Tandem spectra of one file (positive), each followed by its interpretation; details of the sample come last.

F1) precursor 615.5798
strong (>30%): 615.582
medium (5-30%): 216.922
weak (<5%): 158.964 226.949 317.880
Reads as inorganic or metal-containing ion. Confidence 0.65. Observed at 735 s.

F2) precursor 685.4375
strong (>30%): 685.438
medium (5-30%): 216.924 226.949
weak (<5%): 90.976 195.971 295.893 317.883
The ion is C42H63NaO4P+. This ion alone may not settle the call. Observed at 702 s.

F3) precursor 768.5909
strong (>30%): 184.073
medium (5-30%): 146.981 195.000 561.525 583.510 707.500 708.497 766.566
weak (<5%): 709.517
Ion formula probably C44H83NO7P+. This scan alone may not settle the call. Confidence 0.77. Observed at 595 s.
Peak assignments: 184.073 C5H15NO4P+; 561.525 C37H69O3+; 583.510 C39H67O3+; 709.517 C41H74O7P+

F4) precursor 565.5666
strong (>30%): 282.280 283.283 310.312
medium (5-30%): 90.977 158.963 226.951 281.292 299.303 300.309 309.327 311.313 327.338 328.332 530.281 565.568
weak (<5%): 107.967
[M+H]+ of C36H72N2O2; probably N-[2-(hexadecanoylamino)ethyl]octadecanamide, CCCCCCCCCCCCCCCCCC(=O)NCCNC(=O)CCCCCCCCCCCCCCC or a near isomer. Class: Fatty Acyls. This scan alone may not settle the call. Confidence 0.73. Observed at 785 s.
Chance of each structure for C36H72N2O2 [M+H]+: N-[2-(hexadecanoylamino)ethyl]octadecanamide, CCCCCCCCCCCCCCCCCC(=O)NCCNC(=O)CCCCCCCCCCCCCCC, p=73%; something else, p=27%
Peak assignments: 282.280 C18H36NO+; 309.327 C20H41N2+; 310.312 C20H40NO+; 327.338 C20H43N2O+; 565.568 precursor

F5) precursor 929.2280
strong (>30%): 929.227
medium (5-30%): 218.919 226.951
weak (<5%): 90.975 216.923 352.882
Reads as siloxane background ion. This scan alone may not settle the call. Confidence 0.93. Observed at 681 s.

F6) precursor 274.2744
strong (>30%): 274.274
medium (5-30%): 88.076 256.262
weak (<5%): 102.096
The ion is C16H36NO2+. Confidence 1.00. Observed at 344 s.
Chance of each structure: Palmitic acid, CCCCCCCCCCCCCCCC(=O)O as [M+NH4]+, p=30%; Lauryldiethanolamine, CCCCCCCCCCCCN(CCO)CCO as [M+H]+, p=14%; something else, p=56%
Peak assignments: 88.076 C4H10NO+; 256.262 C16H34NO+; 274.274 precursor

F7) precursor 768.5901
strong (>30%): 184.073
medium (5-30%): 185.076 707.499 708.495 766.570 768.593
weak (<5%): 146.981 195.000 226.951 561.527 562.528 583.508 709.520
A weak lead: PC 36:2, C44H84NO8P, [M+H-H2O]+. This ion alone may not settle the call. Confidence 0.53. Observed at 580 s.
Peak assignments: 184.073 C5H15NO4P+; 768.593 precursor

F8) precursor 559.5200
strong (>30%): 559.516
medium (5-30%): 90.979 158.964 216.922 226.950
Reads as inorganic or metal-containing ion. Confidence 0.80. Observed at 749 s.

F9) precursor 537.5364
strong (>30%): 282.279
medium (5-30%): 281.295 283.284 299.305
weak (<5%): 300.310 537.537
Tentatively N-[2-(hexadecanoylamino)ethyl]hexadecanamide, CCCCCCCCCCCCCCCC(=O)NCCNC(=O)CCCCCCCCCCCCCCC or a related isomer (C34H68N2O2, [M+H]+). Class: Fatty Acyls. Confidence 0.68. Observed at 716 s.
Chance of each structure for C34H68N2O2 [M+H]+: N-[2-(hexadecanoylamino)ethyl]hexadecanamide, CCCCCCCCCCCCCCCC(=O)NCCNC(=O)CCCCCCCCCCCCCCC, p=68%; something else, p=32%
Peak assignments: 281.295 C18H37N2+; 282.279 C18H36NO+; 299.305 C18H39N2O+; 537.537 precursor

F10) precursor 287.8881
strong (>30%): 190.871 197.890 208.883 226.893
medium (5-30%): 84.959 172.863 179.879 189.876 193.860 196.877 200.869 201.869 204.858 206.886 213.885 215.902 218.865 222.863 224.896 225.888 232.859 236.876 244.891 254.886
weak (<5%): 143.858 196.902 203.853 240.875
Reads as inorganic or metal-containing ion. Confidence 0.80. Observed at 799 s.

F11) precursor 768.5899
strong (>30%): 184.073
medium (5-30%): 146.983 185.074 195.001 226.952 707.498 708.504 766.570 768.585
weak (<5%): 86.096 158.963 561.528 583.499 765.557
Ion formula probably C44H83NO7P+. This ion alone may not settle the call. Confidence 0.63. Observed at 597 s.
Peak assignments: 184.073 C5H15NO4P+; 768.585 precursor

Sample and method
Instrument: maXis
Run type: blank
Method: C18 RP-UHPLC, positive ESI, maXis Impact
Study: Sytem wide MS class 2018 Food group 1 meat
